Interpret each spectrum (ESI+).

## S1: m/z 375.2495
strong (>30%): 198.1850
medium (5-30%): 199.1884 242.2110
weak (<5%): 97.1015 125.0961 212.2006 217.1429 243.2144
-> Formula candidates: C18H35N2O6+ 0.38. Retention 3.6 min.

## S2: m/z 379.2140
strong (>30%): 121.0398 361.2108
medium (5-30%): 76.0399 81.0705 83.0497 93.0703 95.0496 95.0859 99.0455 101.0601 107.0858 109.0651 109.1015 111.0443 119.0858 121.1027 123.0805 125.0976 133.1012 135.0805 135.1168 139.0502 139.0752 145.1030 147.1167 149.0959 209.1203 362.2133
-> Small ions: 147.1167 C11H15+, 139.0502 C6H7N2O2+, 135.1168 C10H15+, 135.0805 C9H11O+, 133.1012 C10H13+, 123.0805 C8H11O+, 119.0858 C9H11+, 111.0443 C6H7O2+, 109.1015 C8H13+, 109.0651 C7H9O+, 107.0858 C8H11+, 101.0601 C5H9O2+, 95.0859 C7H11+, 95.0496 C6H7O+, 93.0703 C7H9+, 83.0497 C5H7O+, 81.0705 C6H9+, 76.0399 C2H6NO2+. Retention 3.9 min.

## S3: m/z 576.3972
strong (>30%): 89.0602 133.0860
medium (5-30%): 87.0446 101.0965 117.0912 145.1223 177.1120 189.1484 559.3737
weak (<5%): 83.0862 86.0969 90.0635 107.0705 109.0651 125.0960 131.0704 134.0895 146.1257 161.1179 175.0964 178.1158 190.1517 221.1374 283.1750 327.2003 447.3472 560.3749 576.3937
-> Tentatively CCCCOCCOCCOCCOCCOCCOCCOCCOCCOCCOCCOCCO (C26H54O12, [M+NH4]+). Likely class: Organooxygen compounds. Estimated probability 0.66. Retention 3.5 min.
Peak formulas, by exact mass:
m/z 87.0446 C4H7O2+
m/z 89.0602 C4H9O2+
m/z 101.0965 C6H13O+
m/z 117.0912 C6H13O2+
m/z 133.0860 C6H13O3+
m/z 145.1223 C8H17O2+
m/z 177.1120 C8H17O4+
m/z 189.1484 C10H21O3+
m/z 576.3937 C26H58NO12+ precursor
Possible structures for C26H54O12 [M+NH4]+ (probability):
CCCCOCCOCCOCCOCCOCCOCCOCCOCCOCCOCCOCCO: 66%
something else: 34%

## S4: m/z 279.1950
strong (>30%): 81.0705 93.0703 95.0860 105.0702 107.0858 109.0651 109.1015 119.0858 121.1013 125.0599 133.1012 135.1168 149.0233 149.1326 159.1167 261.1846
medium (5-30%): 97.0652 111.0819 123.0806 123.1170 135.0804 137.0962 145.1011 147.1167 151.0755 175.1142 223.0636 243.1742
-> Ion formula C17H27O3+; adduct and structure open. Estimated probability 1.00. Retention 3.7 min.
Peak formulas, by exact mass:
m/z 81.0705 C6H9+
m/z 93.0703 C7H9+
m/z 95.0860 C7H11+
m/z 97.0652 C6H9O+
m/z 105.0702 C8H9+
m/z 107.0858 C8H11+
m/z 109.0651 C7H9O+
m/z 109.1015 C8H13+
m/z 119.0858 C9H11+
m/z 121.1013 C9H13+
m/z 123.0806 C8H11O+
m/z 123.1170 C9H15+
m/z 125.0599 C7H9O2+
m/z 133.1012 C10H13+
m/z 135.0804 C9H11O+
m/z 135.1168 C10H15+
m/z 137.0962 C9H13O+
m/z 145.1011 C11H13+
m/z 147.1167 C11H15+
m/z 149.1326 C11H17+
m/z 151.0755 C9H11O2+
m/z 159.1167 C12H15+
m/z 243.1742 C17H23O+
m/z 261.1846 C17H25O2+

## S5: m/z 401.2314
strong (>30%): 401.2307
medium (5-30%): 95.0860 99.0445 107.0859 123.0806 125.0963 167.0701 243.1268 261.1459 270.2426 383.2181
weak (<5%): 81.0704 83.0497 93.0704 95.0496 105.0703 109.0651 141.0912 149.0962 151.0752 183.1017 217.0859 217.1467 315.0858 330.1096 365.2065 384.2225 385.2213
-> Small ions: 149.0962 C10H13O+, 141.0912 C8H13O2+, 125.0963 C8H13O+, 123.0806 C8H11O+, 109.0651 C7H9O+, 107.0859 C8H11+, 105.0703 C8H9+, 99.0445 C5H7O2+, 95.0860 C7H11+, 95.0496 C6H7O+, 93.0704 C7H9+, 83.0497 C5H7O+, 81.0704 C6H9+. Retention 3.5 min.

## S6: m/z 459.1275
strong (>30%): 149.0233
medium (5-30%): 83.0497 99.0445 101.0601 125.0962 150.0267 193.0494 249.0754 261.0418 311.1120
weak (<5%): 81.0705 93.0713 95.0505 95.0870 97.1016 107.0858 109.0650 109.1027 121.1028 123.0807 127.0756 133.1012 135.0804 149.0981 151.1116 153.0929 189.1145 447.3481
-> Small ions: 125.0962 C8H13O+, 101.0601 C5H9O2+, 99.0445 C5H7O2+, 83.0497 C5H7O+. Formula candidates: C17H24N4O9P+ 0.14. Retention 3.8 min.

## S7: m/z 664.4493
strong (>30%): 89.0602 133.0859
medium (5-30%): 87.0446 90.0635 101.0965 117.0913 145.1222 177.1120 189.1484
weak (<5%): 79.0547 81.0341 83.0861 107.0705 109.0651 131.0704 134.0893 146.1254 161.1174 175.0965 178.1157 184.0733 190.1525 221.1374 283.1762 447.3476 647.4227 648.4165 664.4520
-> Tentative composition C30H66NO14+. This spectrum alone may not be enough to confirm it. Estimated probability 0.60. Retention 3.5 min.
Peak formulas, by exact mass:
m/z 87.0446 C4H7O2+
m/z 89.0602 C4H9O2+
m/z 101.0965 C6H13O+
m/z 117.0913 C6H13O2+
m/z 133.0859 C6H13O3+
m/z 145.1222 C8H17O2+
m/z 177.1120 C8H17O4+
m/z 189.1484 C10H21O3+
m/z 664.4520 C30H66NO14+ precursor
Possible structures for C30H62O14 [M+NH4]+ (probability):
CCCCOCCOCCOCCOCCOCCOCCOCCOCCOCCOCCOCCOCCOCCO (in silico): 10%
something else: 90%

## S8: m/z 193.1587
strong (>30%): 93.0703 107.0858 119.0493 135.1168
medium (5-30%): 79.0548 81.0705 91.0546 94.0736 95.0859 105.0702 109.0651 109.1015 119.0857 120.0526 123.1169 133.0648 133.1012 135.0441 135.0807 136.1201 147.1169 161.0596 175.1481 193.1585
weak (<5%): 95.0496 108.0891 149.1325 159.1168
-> C13H21O+; most likely C13H20O as [M+H]+. No structure assigned. Estimated probability 0.78. Retention 3.9 min.
Peak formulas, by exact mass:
m/z 79.0548 C6H7+
m/z 81.0705 C6H9+
m/z 91.0546 C7H7+
m/z 93.0703 C7H9+
m/z 95.0496 C6H7O+
m/z 95.0859 C7H11+
m/z 105.0702 C8H9+
m/z 107.0858 C8H11+
m/z 109.0651 C7H9O+
m/z 109.1015 C8H13+
m/z 119.0857 C9H11+
m/z 123.1169 C9H15+
m/z 133.1012 C10H13+
m/z 135.0807 C9H11O+
m/z 135.1168 C10H15+
m/z 147.1169 C11H15+
m/z 149.1325 C11H17+
m/z 159.1168 C12H15+
m/z 175.1481 C13H19+
m/z 193.1585 C13H21O+ precursor
Possible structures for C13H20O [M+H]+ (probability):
Ionone, CC(=O)C=CC1C(C)=CCCC1(C)C: 10%
1-(3-methyl-6-prop-1-en-2-ylcyclohex-2-en-1-yl)propan-2-one, C=C(C)C1CCC(C)=CC1CC(C)=O: 5%
pseudoionone, CC(=O)C=CC=C(C)CCC=C(C)C: 4%
something else: 81%

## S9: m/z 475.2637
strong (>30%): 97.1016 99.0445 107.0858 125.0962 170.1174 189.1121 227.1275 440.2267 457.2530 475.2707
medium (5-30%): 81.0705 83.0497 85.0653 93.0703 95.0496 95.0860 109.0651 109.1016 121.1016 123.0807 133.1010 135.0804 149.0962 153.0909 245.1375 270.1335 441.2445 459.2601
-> Neutral losses: H2O to 457.2530, H2O + NH3 to 440.2267. Small ions: 149.0962 C10H13O+, 133.1010 C10H13+, 125.0962 C8H13O+, 123.0807 C8H11O+, 121.1016 C9H13+, 109.1016 C8H13+, 109.0651 C7H9O+, 107.0858 C8H11+, 99.0445 C5H7O2+, 97.1016 C7H13+, 95.0860 C7H11+, 95.0496 C6H7O+, 93.0703 C7H9+, 85.0653 C5H9O+, 83.0497 C5H7O+, 81.0705 C6H9+. Formula candidates: C22H39N2O9+ 0.42; C26H39N2O4S+ 0.08. Retention 3.9 min.

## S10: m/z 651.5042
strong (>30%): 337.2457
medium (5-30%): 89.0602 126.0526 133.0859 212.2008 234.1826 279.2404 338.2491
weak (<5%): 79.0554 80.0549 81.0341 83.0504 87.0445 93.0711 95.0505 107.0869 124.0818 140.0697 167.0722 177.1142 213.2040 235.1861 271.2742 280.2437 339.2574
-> Tentative composition C34H68N4NaO6+. Estimated probability 0.76. Retention 3.7 min.
Peak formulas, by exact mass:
m/z 126.0526 C4H9NNaO2+
m/z 212.2008 C13H26NO+

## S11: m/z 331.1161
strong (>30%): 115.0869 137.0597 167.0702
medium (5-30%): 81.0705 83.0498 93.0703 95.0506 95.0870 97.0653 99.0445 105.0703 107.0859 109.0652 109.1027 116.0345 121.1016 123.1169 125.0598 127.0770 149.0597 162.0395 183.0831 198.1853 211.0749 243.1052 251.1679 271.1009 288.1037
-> Small ions: 125.0598 C7H9O2+, 123.1169 C9H15+, 121.1016 C9H13+, 116.0345 C4H6NO3+, 115.0869 C5H11N2O+, 109.0652 C7H9O+, 107.0859 C8H11+, 105.0703 C8H9+, 99.0445 C5H7O2+, 97.0653 C6H9O+, 93.0703 C7H9+, 83.0498 C5H7O+, 81.0705 C6H9+. Retention 3.7 min.

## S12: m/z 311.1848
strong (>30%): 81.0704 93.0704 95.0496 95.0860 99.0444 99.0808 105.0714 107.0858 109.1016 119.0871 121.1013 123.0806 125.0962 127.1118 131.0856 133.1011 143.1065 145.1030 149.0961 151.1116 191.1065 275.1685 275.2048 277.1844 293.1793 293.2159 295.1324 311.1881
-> Small ions: 149.0961 C10H13O+, 133.1011 C10H13+, 131.0856 C10H11+, 127.1118 C8H15O+, 125.0962 C8H13O+, 123.0806 C8H11O+, 121.1013 C9H13+, 109.1016 C8H13+, 107.0858 C8H11+, 99.0808 C6H11O+, 99.0444 C5H7O2+, 95.0860 C7H11+, 95.0496 C6H7O+, 93.0704 C7H9+, 81.0704 C6H9+. Retention 3.9 min.

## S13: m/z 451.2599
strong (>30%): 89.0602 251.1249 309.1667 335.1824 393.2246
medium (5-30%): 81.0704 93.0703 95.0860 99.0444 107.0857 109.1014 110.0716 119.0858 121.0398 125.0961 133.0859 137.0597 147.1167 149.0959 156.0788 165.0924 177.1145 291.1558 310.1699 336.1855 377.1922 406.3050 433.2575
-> Small ions: 147.1167 C11H15+, 133.0859 C6H13O3+, 125.0961 C8H13O+, 119.0858 C9H11+, 110.0716 C5H8N3+, 109.1014 C8H13+, 107.0857 C8H11+, 99.0444 C5H7O2+, 95.0860 C7H11+, 93.0703 C7H9+, 89.0602 C4H9O2+, 81.0704 C6H9+. Often a marker: 133.0859 (polyethylene glycol unit), 110.0716 (histidine immonium), 89.0602 (polyethylene glycol unit); isomers are possible. Retention 3.7 min.

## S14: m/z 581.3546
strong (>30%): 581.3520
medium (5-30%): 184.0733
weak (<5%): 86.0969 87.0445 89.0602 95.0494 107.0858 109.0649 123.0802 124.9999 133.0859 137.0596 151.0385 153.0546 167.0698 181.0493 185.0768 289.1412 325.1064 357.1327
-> Small ions: 133.0859 C6H13O3+, 89.0602 C4H9O2+, 86.0969 C5H12N+. Retention 3.5 min.

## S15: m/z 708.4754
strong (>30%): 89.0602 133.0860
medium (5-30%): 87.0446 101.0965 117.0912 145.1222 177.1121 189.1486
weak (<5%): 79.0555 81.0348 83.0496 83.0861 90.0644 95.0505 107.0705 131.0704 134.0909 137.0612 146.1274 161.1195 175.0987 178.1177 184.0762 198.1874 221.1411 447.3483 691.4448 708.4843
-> Small ions: 133.0860 C6H13O3+, 117.0912 C6H13O2+, 101.0965 C6H13O+, 89.0602 C4H9O2+, 87.0446 C4H7O2+. Often a marker: 133.0860 (polyethylene glycol unit), 89.0602 (polyethylene glycol unit); isomers are possible. Retention 3.6 min.

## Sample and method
Species: Homo sapiens
MS platform: Q Exactive
Preparation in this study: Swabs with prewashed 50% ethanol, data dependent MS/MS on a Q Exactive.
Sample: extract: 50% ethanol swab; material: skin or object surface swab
Project: MS Group 4 Person 4.1 through 4.4
Repository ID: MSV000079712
